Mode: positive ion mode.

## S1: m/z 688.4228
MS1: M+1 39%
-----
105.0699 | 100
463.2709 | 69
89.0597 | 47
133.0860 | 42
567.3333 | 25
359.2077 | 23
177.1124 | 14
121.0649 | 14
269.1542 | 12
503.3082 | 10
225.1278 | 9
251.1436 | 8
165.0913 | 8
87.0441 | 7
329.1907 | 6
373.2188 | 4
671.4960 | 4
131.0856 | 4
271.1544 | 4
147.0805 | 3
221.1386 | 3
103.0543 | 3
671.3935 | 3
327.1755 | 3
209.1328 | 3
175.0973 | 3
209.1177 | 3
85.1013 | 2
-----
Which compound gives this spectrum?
Fragments with one fitting formula: 133.0860 C6H13O3+, 121.0649 C8H9O+, 105.0699 C8H9+, 89.0597 C4H9O2+, 87.0441 C4H7O2+. Possible markers: 133.0860 (polyethylene glycol unit), 89.0597 (polyethylene glycol unit). Formula: undetermined. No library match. Observed at 130 s. Collision energy 35.

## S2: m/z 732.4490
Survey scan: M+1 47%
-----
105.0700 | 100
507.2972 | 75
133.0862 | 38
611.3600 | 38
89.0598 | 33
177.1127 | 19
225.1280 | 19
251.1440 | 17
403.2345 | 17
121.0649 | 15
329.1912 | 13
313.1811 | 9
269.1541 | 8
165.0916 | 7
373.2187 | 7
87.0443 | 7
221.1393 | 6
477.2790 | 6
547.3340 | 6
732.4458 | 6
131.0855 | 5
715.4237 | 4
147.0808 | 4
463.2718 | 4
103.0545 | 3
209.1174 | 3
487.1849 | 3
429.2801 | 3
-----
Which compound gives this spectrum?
Fragments with one fitting formula: 165.0916 C10H13O2+, 133.0862 C6H13O3+, 121.0649 C8H9O+, 105.0700 C8H9+, 89.0598 C4H9O2+, 87.0443 C4H7O2+. Possible markers: 133.0862 (polyethylene glycol unit), 89.0598 (polyethylene glycol unit). Formula: undetermined. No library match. Observed at 130 s. Collision energy 35.

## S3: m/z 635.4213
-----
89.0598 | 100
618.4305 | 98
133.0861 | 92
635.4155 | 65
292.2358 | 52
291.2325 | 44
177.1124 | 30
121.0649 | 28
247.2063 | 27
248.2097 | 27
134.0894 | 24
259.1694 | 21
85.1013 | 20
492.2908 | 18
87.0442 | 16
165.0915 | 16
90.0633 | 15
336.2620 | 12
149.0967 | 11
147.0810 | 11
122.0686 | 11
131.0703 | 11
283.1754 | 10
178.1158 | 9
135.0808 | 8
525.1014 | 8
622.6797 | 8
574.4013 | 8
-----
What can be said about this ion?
Fragments with one fitting formula: 165.0915 C10H13O2+, 149.0967 C10H13O+, 135.0808 C9H11O+, 133.0861 C6H13O3+, 131.0703 C6H11O3+, 121.0649 C8H9O+, 89.0598 C4H9O2+, 87.0442 C4H7O2+, 85.1013 C6H13+. Possible markers: 133.0861 (polyethylene glycol unit), 89.0598 (polyethylene glycol unit). Formula: undetermined. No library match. Observed at 131 s. Collision energy 35.

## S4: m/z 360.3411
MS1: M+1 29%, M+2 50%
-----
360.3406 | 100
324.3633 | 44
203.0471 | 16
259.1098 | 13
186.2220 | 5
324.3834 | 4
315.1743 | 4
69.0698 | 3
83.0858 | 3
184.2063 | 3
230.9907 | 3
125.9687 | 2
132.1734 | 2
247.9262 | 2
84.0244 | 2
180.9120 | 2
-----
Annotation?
Precursor loses HCl to 324.3633. Fragments with one fitting formula: 83.0858 C6H11+, 69.0698 C5H9+. Formula: undetermined. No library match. Observed at 131 s. Collision energy 35.

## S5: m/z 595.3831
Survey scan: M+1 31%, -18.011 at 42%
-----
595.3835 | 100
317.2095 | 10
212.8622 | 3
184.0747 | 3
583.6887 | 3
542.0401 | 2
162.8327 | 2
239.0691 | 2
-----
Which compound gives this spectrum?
Composition C31H56NaO9+; not identified further. Another ion of the same compound would help confirm this. Observed at 131 s. Collision energy 35.

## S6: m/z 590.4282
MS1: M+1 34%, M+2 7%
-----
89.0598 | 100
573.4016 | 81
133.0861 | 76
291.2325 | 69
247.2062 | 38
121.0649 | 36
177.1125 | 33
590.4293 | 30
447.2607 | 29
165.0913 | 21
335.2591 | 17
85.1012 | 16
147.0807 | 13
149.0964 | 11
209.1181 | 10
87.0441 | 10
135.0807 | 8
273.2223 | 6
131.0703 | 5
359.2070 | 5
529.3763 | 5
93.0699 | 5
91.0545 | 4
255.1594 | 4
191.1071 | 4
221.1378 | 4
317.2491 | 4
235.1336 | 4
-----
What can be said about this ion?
Tentatively CCCCCCCCCc1ccc(OCCOCCOCCOCCOCCOCCOCCOCCO)cc1 or a related isomer (C31H56O9, [M+NH4]+). Likely class: Phenol ethers. (p = 0.52). Observed at 132 s. Collision energy 35.
Candidates for C31H56O9 [M+NH4]+, with the chance of each: CCCCCCCCCc1ccc(OCCOCCOCCOCCOCCOCCOCCOCCO)cc1 (0.30); CCCCCCC(C)(C)c1ccc(OCCOCCOCCOCCOCCOCCOCCOCCO)cc1 (0.20); not listed (0.50)
Peak formulas, by exact mass: 85.1012: C6H13+; 87.0441: C4H7O2+; 91.0545: C7H7+; 93.0699: C7H9+; 121.0649: C8H9O+; 131.0703: C6H11O3+; 135.0807: C9H11O+; 147.0807: C10H11O+; 149.0964: C10H13O+; 165.0913: C10H13O2+; 191.1071: C12H15O2+; 209.1181: C12H17O3+; 247.2062: C17H27O+; 255.1594: C14H23O4+; 273.2223: C19H29O+; 291.2325: C19H31O2+; 317.2491: C21H33O2+; 359.2070: C18H31O7+; 447.2607: C22H39O9+ loss of C9H21N; 573.4016: C31H57O9+ loss of NH3; 590.4293: C31H60NO9+ precursor

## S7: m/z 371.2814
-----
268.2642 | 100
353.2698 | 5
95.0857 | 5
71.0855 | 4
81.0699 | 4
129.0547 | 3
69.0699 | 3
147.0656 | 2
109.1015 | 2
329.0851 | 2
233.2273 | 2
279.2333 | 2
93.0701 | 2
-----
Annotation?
Ion formula probably C21H39O5+. Another ion of the same compound would help confirm this. Some main peaks are unassigned, so the spectrum may be mixed. The spectrum may be mixed. Observed at 132 s. Collision energy 35.

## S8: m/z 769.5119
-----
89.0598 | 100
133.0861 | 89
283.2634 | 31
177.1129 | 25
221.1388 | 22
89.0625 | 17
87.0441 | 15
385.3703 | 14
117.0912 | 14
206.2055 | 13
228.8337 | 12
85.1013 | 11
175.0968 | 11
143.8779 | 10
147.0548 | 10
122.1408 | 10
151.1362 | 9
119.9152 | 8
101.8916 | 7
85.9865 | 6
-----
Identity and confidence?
Fragments with one fitting formula: 133.0861 C6H13O3+, 117.0912 C6H13O2+, 89.0598 C4H9O2+, 87.0441 C4H7O2+, 85.1013 C6H13+. Possible markers: 133.0861 (polyethylene glycol unit), 89.0598 (polyethylene glycol unit). Formula: undetermined. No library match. Observed at 133 s. Collision energy 35.

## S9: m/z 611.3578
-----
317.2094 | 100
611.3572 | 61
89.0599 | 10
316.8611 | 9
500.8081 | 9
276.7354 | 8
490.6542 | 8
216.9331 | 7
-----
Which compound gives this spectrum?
Composition C31H56KO9+; not identified further. Another ion of the same compound would help confirm this. The spectrum may be mixed. Observed at 133 s. Collision energy 35.

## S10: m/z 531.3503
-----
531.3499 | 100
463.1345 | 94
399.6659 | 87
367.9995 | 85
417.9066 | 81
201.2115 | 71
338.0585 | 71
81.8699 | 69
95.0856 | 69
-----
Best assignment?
Ion formula probably C26H52NaO9+. Another ion of the same compound would help confirm this. Observed at 133 s. Collision energy 35.

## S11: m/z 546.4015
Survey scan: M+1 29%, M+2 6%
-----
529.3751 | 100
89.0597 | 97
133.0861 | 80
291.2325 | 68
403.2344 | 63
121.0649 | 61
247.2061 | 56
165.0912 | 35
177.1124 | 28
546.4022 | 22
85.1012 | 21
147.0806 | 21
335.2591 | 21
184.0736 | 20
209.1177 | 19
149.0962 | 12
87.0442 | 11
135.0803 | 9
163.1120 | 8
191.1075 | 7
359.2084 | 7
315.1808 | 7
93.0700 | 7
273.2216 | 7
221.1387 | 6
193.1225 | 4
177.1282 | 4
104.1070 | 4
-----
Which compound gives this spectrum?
Tentatively CCCCCCCCCc1ccc(OCCOCCOCCOCCOCCOCCOCCO)cc1 or a related isomer (C29H52O8, [M+NH4]+). Likely class: Benzene and substituted derivatives. (p = 0.52). Observed at 134 s. Collision energy 35.
Candidates for C29H52O8 [M+NH4]+, with the chance of each: CCCCCCCCCc1ccc(OCCOCCOCCOCCOCCOCCOCCO)cc1 (0.22); CCCCCCC(C)(C)c1ccc(OCCOCCOCCOCCOCCOCCOCCO)cc1 (0.18); not listed (0.60)
Peak formulas, by exact mass: 85.1012: C6H13+; 87.0442: C4H7O2+; 93.0700: C7H9+; 121.0649: C8H9O+; 135.0803: C9H11O+; 147.0806: C10H11O+; 149.0962: C10H13O+; 163.1120: C11H15O+; 165.0912: C10H13O2+; 177.1282: C12H17O+; 184.0736: C9H12O4+•; 191.1075: C12H15O2+; 193.1225: C12H17O2+; 209.1177: C12H17O3+; 247.2061: C17H27O+; 273.2216: C19H29O+; 291.2325: C19H31O2+; 315.1808: C16H27O6+; 403.2344: C20H35O8+ loss of C9H21N; 529.3751: C29H53O8+ loss of NH3; 546.4022: C29H56NO8+ precursor

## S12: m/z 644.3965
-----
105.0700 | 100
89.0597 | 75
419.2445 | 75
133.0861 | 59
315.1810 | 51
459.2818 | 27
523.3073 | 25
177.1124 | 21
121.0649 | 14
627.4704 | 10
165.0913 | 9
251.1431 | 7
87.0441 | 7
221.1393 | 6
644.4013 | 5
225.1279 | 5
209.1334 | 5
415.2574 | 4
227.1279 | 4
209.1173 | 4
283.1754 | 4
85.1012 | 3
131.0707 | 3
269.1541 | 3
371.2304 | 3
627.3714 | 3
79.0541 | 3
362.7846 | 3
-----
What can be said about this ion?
Fragments with one fitting formula: 133.0861 C6H13O3+, 121.0649 C8H9O+, 105.0700 C8H9+, 89.0597 C4H9O2+, 87.0441 C4H7O2+. Possible markers: 133.0861 (polyethylene glycol unit), 89.0597 (polyethylene glycol unit). Formula: undetermined. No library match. The spectrum may be mixed. Observed at 134 s. Collision energy 35.

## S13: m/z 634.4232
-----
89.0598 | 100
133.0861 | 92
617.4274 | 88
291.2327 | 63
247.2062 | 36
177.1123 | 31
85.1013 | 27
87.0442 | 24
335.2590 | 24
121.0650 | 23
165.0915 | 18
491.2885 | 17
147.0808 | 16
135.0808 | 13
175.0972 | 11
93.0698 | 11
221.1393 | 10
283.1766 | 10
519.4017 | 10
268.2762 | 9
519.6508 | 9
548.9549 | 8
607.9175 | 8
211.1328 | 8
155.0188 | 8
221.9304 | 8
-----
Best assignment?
Fragments with one fitting formula: 165.0915 C10H13O2+, 135.0808 C9H11O+, 133.0861 C6H13O3+, 121.0650 C8H9O+, 93.0698 C7H9+, 89.0598 C4H9O2+, 87.0442 C4H7O2+, 85.1013 C6H13+. Possible markers: 133.0861 (polyethylene glycol unit), 89.0598 (polyethylene glycol unit). Formula: undetermined. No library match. Observed at 136 s. Collision energy 35.

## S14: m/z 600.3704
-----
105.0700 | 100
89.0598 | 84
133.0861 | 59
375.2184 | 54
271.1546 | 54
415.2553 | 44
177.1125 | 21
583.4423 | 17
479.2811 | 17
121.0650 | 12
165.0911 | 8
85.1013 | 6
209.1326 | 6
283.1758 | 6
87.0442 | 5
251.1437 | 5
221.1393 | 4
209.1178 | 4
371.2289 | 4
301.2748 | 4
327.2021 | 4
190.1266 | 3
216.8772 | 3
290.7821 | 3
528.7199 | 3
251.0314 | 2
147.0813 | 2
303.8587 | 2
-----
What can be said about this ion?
Fragments with one fitting formula: 133.0861 C6H13O3+, 121.0650 C8H9O+, 105.0700 C8H9+, 89.0598 C4H9O2+, 87.0442 C4H7O2+, 85.1013 C6H13+. Possible markers: 133.0861 (polyethylene glycol unit), 89.0598 (polyethylene glycol unit). Formula: undetermined. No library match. The spectrum may be mixed. Observed at 136 s. Collision energy 35.

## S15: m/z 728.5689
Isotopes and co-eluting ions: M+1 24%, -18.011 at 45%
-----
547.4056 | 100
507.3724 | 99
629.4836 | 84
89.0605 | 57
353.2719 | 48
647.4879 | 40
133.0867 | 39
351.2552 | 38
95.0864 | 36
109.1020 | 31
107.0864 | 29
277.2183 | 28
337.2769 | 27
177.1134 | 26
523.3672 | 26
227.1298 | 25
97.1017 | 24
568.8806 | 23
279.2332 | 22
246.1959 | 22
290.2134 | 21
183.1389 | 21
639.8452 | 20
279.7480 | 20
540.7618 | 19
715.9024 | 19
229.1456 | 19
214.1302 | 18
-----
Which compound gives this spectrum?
Ion formula probably C41H78NO9+. Observed at 136 s. Collision energy 35.

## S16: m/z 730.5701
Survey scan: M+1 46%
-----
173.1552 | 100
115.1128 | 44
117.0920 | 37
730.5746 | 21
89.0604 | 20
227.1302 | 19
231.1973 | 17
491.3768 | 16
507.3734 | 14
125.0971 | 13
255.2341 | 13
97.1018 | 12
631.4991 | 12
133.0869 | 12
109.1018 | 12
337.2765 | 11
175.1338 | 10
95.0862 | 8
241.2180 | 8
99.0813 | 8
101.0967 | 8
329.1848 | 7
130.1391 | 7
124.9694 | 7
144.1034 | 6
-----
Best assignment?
Ion formula probably C37H80NO12+. A better scan would help confirm this. (p = 0.71). Observed at 137 s. Collision energy 35.
Peak formulas, by exact mass: 89.0604: C4H9O2+; 95.0862: C7H11+; 97.1018: C7H13+; 99.0813: C6H11O+; 101.0967: C6H13O+; 109.1018: C8H13+; 115.1128: C7H15O+; 117.0920: C6H13O2+; 125.0971: C8H13O+; 133.0869: C6H13O3+; 175.1338: C9H19O3+; 227.1302: C15H17NO+•; 337.2765: C24H35N+•; 730.5746: C37H80NO12+ precursor

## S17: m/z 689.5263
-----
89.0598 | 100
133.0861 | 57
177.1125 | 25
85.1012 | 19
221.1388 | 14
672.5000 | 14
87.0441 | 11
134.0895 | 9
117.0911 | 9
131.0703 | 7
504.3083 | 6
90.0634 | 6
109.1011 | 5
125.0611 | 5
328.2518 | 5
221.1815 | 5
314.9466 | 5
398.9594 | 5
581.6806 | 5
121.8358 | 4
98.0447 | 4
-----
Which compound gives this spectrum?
Fragments with one fitting formula: 133.0861 C6H13O3+, 131.0703 C6H11O3+, 117.0911 C6H13O2+, 89.0598 C4H9O2+, 87.0441 C4H7O2+, 85.1012 C6H13+. Possible markers: 133.0861 (polyethylene glycol unit), 89.0598 (polyethylene glycol unit). Formula: undetermined. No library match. The spectrum may be mixed. Observed at 137 s. Collision energy 35.

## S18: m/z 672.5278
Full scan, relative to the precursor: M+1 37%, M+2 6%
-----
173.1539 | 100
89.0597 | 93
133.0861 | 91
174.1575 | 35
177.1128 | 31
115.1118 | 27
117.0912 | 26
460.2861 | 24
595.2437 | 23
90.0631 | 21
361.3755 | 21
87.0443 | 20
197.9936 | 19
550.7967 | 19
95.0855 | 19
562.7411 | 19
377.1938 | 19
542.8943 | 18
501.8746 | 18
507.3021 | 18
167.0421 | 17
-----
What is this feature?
Likely formula C34H70O11 ([M+NH4]+, ion C34H74NO11+). (p = 0.73). Observed at 137 s. Collision energy 35.
Candidates for C34H70O11 [M+NH4]+, with the chance of each: CCCCCCCCCCCCCCOCCOCCOCCOCCOCCOCCOCCOCCOCCOCCO (0.18); not listed (0.82)
Peak formulas, by exact mass: 87.0443: C4H7O2+; 89.0597: C4H9O2+; 95.0855: C7H11+; 115.1118: C7H15O+; 117.0912: C6H13O2+; 133.0861: C6H13O3+; 173.1539: C10H21O2+; 177.1128: C8H17O4+

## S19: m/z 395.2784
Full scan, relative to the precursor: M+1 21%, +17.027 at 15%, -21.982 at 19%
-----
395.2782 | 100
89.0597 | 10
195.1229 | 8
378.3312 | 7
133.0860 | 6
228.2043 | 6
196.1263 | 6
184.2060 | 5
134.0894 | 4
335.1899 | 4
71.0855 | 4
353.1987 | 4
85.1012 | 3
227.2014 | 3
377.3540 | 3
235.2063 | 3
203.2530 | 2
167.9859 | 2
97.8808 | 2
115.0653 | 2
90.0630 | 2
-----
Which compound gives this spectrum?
Ion formula probably C21H40NaO5+. A better scan would help confirm this. Observed at 137 s. Collision energy 35.

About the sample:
Source: Homo sapiens
Mass spectrometer: Obitrap ID-X Tribrid
Sample metadata: clinical group: deceased body donor; decomposition stage: Fresh; time: 2-10 days (fresh, pre-placement); method: reversed-phase C18, positive ESI, lipidomics; material: tibial bone
Title: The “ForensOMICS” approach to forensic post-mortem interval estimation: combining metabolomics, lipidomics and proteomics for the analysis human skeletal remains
